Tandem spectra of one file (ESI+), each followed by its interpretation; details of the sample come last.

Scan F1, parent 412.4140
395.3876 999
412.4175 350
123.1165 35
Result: Tentative composition C26H54NO2+. Another ion of the same compound would help confirm this. Confidence 0.76. RT = 3.8 min.
Fragment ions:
  412.4175 precursor
  395.3876 C26H51O2+

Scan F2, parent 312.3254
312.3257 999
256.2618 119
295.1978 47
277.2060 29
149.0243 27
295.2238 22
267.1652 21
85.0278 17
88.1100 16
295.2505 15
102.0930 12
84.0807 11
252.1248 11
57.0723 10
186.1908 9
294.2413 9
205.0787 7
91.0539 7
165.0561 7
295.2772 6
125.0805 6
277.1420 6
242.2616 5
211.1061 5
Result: Tentative composition C20H42NO+. This scan alone may not settle the call. RT = 3.7 min

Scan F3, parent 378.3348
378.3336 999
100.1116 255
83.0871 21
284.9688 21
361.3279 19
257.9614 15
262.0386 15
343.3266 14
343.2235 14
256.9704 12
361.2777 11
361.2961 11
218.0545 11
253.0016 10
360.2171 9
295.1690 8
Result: [M+Na]+ of C22H45NO2; a weak lead is 3-hydroxyheptadecanoyl amylamine, CCCCCCCCCCCCCCC(O)CC(=O)NCCCCC or something close to it. Another ion of the same compound would help confirm this. Confidence 0.62. RT = 4.3 min.
Fragment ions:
  378.3336 precursor
  100.1116 C6H14N+

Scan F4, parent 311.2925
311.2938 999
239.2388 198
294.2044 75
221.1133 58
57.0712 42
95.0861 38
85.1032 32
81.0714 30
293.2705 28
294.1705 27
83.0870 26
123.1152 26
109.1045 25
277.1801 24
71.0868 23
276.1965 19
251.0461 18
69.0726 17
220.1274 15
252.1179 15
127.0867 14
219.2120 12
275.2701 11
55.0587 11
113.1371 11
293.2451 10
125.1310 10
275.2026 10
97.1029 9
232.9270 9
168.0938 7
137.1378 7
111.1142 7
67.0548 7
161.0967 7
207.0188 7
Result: Tentative composition C20H39O2+. This scan alone may not settle the call. RT = 4.0 min

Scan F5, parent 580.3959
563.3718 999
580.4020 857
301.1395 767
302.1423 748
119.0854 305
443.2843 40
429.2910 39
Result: Losses from the precursor: NH3 to 563.3718. Small ions: 119.0854 C9H11+. RT = 4.0 min

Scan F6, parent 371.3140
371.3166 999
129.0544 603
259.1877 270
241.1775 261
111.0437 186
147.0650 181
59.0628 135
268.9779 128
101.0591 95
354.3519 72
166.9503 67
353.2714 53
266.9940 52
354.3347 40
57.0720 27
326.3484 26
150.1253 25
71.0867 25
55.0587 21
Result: Composition C22H43O4+; not identified further. This scan alone may not settle the call. Confidence 0.97. RT = 4.3 min.
Fragment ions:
  371.3166 precursor
  147.0650 C6H11O4+
  129.0544 C6H9O3+
  111.0437 C6H7O2+
  101.0591 C5H9O2+

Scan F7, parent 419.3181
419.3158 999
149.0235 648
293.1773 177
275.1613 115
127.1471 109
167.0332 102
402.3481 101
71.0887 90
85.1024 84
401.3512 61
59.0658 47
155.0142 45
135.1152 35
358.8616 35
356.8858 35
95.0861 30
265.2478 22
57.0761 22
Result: Likely formula C26H42O4 ([M+H]+, ion C26H43O4+). Class: Benzene and substituted derivatives. This scan alone may not settle the call. Confidence 0.73. RT = 4.3 min.
Candidates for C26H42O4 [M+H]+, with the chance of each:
  Diisononyl phthalate, CC(C)CCCCCCOC(=O)c1ccccc1C(=O)OCCCCCCC(C)C (0.11)
  2-(15-methylheptadecoxycarbonyl)benzoic acid, CCC(C)CCCCCCCCCCCCCCOC(=O)c1ccccc1C(=O)O (0.10)
  2-(16-methylheptadecoxycarbonyl)benzoic acid, CC(C)CCCCCCCCCCCCCCCOC(=O)c1ccccc1C(=O)O (0.07)
  bis(4,5-dimethylheptyl) benzene-1,2-dicarboxylate, CCC(C)C(C)CCCOC(=O)c1ccccc1C(=O)OCCCC(C)C(C)CC (0.05)
  CCCCCCCCCCCCOC(=O)c1ccccc1C(=O)OC(C)C(C)(C)C (0.03)
  something else (0.64)
Fragment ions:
  419.3158 precursor
  167.0332 C8H7O4+
  149.0235 C8H5O3+
  127.1471 C9H19+
  95.0861 C7H11+

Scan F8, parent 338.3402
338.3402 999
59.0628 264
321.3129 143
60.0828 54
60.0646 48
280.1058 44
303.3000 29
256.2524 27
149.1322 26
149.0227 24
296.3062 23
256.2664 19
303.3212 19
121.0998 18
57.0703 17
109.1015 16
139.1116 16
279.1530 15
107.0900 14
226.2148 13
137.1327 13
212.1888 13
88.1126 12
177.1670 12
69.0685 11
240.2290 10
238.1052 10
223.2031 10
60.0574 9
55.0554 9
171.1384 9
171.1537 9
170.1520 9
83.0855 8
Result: Tentative composition C22H44NO+. RT = 4.1 min

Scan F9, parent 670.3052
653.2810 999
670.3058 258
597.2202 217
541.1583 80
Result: Tentative formulas, best first: C32H48NO14+ (100% of fragment height). The first would be C32H44O14 as [M+NH4]+. Under C32H48NO14+: peaks explained: 653.2810 C32H45O14+, 597.2202 C28H37O14+, 541.1583 C24H29O14+. Losses from the precursor: NH3 to 653.2810. RT = 3.7 min

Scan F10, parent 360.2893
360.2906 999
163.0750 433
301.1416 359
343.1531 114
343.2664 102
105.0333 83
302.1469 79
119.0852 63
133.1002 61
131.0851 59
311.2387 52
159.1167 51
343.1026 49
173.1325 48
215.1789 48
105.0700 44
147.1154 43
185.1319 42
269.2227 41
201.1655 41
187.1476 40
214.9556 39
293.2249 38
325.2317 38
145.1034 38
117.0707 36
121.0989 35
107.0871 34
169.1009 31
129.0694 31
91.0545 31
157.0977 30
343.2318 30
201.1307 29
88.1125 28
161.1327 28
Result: Tentative composition C23H38NO2+. This scan alone may not settle the call. Confidence 0.89. RT = 3.8 min.
Fragment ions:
  360.2906 precursor
  311.2387 C22H31O+
  293.2249 C22H29+
  215.1789 C16H23+
  187.1476 C14H19+
  185.1319 C14H17+
  173.1325 C13H17+
  169.1009 C13H13+
  163.0750 C10H11O2+
  161.1327 C12H17+
  159.1167 C12H15+
  133.1002 C10H13+
  131.0851 C10H11+
  129.0694 C10H9+
  119.0852 C9H11+
  117.0707 C9H9+
  105.0700 C8H9+
  105.0333 C7H5O+
  91.0545 C7H7+
  88.1125 C5H14N+

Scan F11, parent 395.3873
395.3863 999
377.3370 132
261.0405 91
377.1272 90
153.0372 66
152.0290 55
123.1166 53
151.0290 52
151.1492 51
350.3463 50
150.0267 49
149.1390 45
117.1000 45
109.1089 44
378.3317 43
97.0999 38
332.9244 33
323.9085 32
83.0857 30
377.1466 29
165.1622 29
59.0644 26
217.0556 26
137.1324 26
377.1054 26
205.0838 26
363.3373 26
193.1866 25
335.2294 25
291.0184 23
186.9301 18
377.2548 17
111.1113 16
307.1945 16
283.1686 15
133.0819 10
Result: Tentative composition C26H51O2+. This scan alone may not settle the call. RT = 3.8 min

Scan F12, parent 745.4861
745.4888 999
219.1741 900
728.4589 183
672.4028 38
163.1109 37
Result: Tentatively CC(C)(C)c1cc(Cn2c(=O)n(Cc3cc(C(C)(C)C)c(O)c(C(C)(C)C)c3)c(=O)n(Cc3cc(C(C)(C)C)c(O)c(C(C)(C)C)c3)c2=O)ccc1O (C44H61N3O6, [M+NH4]+). Class: Benzene and substituted derivatives. Confidence 0.67. RT = 4.2 min.
Candidates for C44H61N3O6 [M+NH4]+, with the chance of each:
  CC(C)(C)c1cc(Cn2c(=O)n(Cc3cc(C(C)(C)C)c(O)c(C(C)(C)C)c3)c(=O)n(Cc3cc(C(C)(C)C)c(O)c(C(C)(C)C)c3)c2=O)ccc1O (0.67)
  something else (0.33)
Fragment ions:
  745.4888 precursor
  728.4589 C44H62N3O6+
  672.4028 C40H54N3O6+
  219.1741 C15H23O+
  163.1109 C11H15O+

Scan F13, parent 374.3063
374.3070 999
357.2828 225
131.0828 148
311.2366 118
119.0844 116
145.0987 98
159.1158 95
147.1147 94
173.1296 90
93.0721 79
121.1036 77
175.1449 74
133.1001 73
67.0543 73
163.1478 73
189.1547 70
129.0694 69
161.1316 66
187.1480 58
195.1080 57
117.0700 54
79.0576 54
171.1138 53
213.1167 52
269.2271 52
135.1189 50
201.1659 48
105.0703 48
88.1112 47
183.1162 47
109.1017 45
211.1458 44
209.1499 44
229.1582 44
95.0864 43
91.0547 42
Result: Composition C24H40NO2+; not identified further. This scan alone may not settle the call. RT = 4.3 min

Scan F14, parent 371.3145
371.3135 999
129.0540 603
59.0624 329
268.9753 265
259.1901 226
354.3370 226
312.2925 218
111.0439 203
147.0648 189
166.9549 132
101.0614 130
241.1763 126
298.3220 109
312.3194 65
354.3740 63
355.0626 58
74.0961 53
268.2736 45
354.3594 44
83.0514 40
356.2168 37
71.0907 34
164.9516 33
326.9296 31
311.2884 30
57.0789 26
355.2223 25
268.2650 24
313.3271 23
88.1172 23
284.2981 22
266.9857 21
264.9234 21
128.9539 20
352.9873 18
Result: Likely formula C22H42O4 ([M+H]+, ion C22H43O4+). RT = 3.7 min

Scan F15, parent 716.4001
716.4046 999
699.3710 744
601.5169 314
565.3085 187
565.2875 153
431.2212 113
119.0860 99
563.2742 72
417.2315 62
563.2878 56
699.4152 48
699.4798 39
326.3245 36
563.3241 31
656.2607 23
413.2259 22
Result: Losses from the precursor: NH3 to 699.3710. Small ions: 119.0860 C9H11+. RT = 4.2 min

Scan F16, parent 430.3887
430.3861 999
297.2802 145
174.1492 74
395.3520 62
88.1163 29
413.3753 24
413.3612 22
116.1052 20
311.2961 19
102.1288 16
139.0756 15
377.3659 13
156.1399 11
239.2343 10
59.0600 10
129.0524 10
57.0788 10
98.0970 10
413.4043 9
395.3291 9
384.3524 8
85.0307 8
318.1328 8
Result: Tentative composition C25H52NO4+. Confidence 0.81. RT = 3.9 min.
Fragment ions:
  430.3861 precursor
  413.3612 C25H49O4+
  395.3520 C25H47O3+
  311.2961 C20H39O2+
  297.2802 C19H37O2+
  174.1492 C9H20NO2+
  139.0756 C8H11O2+
  102.1288 C6H16N+
  98.0970 C6H12N+

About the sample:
Organism: Mus musculus
This injection: strain: C57BL/6; material: sciatic nerve; treatment: high-fat diet plus streptozotocin; time: 16 weeks of age
Dataset: Metabolomics Workbench ST000676 - GNPS - Effect of high fat diet and streptozotocin treatment on neuropathy
Tags: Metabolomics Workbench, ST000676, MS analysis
